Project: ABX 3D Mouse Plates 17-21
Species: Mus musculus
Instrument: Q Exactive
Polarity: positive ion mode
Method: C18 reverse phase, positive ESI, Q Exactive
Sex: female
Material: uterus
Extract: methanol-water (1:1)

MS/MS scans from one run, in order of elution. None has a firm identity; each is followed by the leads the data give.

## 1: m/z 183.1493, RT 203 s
72.081	100	C4H10N+
118.968	30
141.984	11
156.138	9	C9H18NO+ (loss of HCN)
113.964	5
57.070	5	C4H9+
150.958	4
72.938	4
Identity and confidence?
Ion formula probably C10H19N2O+. (p = 0.85)

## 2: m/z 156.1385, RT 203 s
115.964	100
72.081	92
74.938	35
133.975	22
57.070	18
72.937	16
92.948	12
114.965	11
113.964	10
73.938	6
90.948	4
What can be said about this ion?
Ion C9H18NO+, likely [M+H]+ of C9H17NO; structure open. Much of the strong signal is not assigned to this ion.

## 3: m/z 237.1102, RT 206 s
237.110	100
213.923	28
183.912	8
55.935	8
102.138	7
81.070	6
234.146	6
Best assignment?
Reads as inorganic or metal-containing ion. (p = 0.80)

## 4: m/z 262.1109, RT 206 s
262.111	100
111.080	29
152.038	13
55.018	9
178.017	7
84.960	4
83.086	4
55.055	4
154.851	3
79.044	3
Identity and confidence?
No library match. Ranked ion formulas (unconfirmed): C11H20NO4S+, score 0.82. If C11H20NO4S+: main product ions: 178.017 C5H8NO4S+, 152.038 C4H10NO3S+, 111.080 C7H11O+, 83.086 C6H11+, 55.055 C4H7+, 55.018 C3H3O+.

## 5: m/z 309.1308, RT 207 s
309.130	100	C14H22NaO6+ precursor
219.099	43	C11H16NaO3+ (loss of C3H6O3)
277.105	39	C13H18NaO5+ (loss of CH4O)
81.915	6
62.908	6
147.018	5
66.881	5
Best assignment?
Ion formula probably C14H22NaO6+. (p = 0.72)

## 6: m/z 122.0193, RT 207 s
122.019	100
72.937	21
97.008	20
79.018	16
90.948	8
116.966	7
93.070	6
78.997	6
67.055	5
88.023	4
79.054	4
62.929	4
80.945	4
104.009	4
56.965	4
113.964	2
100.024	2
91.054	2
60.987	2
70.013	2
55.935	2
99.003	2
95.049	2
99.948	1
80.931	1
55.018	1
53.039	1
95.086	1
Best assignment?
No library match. No formula scored well. Precursor loses H2O to 104.009.

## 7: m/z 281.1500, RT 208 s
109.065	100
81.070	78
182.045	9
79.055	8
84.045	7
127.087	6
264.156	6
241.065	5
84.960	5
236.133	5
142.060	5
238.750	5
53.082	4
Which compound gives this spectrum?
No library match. Ranked ion formulas (unconfirmed): C14H21N2O4+, score 0.59. The first would be C14H20N2O4 as [M+H]+. If C14H21N2O4+: peaks explained: 182.045 C8H8NO4+, 127.087 C6H11N2O+, 109.065 C7H9O+, 84.045 C4H6NO+, 81.070 C6H9+, 79.055 C6H7+.

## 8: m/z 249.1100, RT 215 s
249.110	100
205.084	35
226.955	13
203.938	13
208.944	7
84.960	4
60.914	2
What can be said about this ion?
Reads as inorganic or metal-containing ion. This scan alone may not settle the call. (p = 0.78)

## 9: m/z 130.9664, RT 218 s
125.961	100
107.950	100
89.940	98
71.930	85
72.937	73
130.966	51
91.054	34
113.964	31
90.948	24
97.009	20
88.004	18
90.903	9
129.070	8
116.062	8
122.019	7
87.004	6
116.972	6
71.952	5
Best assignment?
Likely iron adduct ion: FeC2H5NO2+. (p = 0.97)

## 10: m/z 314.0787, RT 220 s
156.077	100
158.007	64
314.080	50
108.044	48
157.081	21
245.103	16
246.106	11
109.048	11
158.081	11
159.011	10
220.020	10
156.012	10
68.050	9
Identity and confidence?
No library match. No formula scored well. Small ions: 156.077 C6H10N3O2+, 108.044 C6H6NO+, 68.050 C4H6N+.

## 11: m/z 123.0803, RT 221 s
123.080	100	C8H11O+ precursor
72.937	35
79.018	20	C5H3O+ (loss of C3H8)
95.086	17	C7H11+ (loss of CO)
67.055	16	C5H7+ (loss of C3H4O)
81.070	16	C6H9+ (loss of C2H2O)
90.948	12
95.049	11	C6H7O+ (loss of C2H4)
100.024	10
79.054	8	C6H7+ (loss of C2H4O)
113.964	6
56.965	6
93.070	5	C7H9+ (loss of CH2O)
118.035	5
108.057	3
88.023	3
105.070	2	C8H9+ (loss of H2O)
99.948	2
97.008	2
55.935	2
82.014	2
55.055	2	C4H7+ (loss of C4H4O)
70.013	2
81.034	2	C5H5O+ (loss of C3H6)
80.050	2
Which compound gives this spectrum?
Ion C8H11O+, likely [M+H]+ of C8H10O; structure open. (p = 0.98)

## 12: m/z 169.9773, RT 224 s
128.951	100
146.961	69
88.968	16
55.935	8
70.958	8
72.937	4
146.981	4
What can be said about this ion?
Reads as inorganic or metal-containing ion. (p = 0.80)

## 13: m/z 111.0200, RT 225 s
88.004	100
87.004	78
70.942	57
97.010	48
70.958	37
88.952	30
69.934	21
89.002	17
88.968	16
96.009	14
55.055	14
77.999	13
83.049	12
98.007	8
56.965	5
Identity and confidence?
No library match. No formula scored well.

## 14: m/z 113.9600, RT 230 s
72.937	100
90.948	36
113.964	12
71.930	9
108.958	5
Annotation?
Reads as inorganic or metal-containing ion. (p = 0.80)

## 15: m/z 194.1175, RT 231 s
194.117	100	C11H16NO2+ precursor
135.044	65	C8H7O2+ (loss of C3H9N)
58.066	22	C3H8N+
148.977	12
71.952	7
130.967	4
Best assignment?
The ion is C11H16NO2+. This scan alone may not settle the call. (p = 0.97).
Candidates for C11H16NO2 [M]+, with the chance of each: 47% (4-carboxyphenyl)methyl-trimethylazanium, C[N+](C)(C)Cc1ccc(C(=O)O)cc1; 53% not listed

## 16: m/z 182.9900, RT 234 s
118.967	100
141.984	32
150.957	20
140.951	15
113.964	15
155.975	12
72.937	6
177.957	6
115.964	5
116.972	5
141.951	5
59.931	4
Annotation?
Reads as inorganic or metal-containing ion. (p = 0.80)

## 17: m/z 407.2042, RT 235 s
407.204	100	C20H32NaO7+ precursor
279.157	12	C14H24NaO4+
251.089	8	C11H16NaO5+
279.085	4	C12H16NaO6+
151.036	3	C6H8NaO3+
255.025	2
307.796	2
66.935	2
What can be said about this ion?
Ion formula probably C20H32NaO7+. (p = 0.72)

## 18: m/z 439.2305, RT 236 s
439.231	100	C21H36NaO8+ precursor
96.018	20
393.189	18	C19H30NaO7+ (loss of C2H6O)
188.029	7
169.047	6	C6H10NaO4+
97.026	6	C3H6NaO2+
156.039	6
421.219	6	C21H34NaO7+ (loss of H2O)
205.083	5
81.906	3
181.946	3
63.982	3
153.171	3
137.087	3
Annotation?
Ion C21H36NaO8+, likely [M+Na]+ of C21H36O8; structure open. (p = 0.82)

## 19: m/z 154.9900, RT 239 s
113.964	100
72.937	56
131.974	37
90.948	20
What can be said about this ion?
Reads as inorganic or metal-containing ion. (p = 0.80)
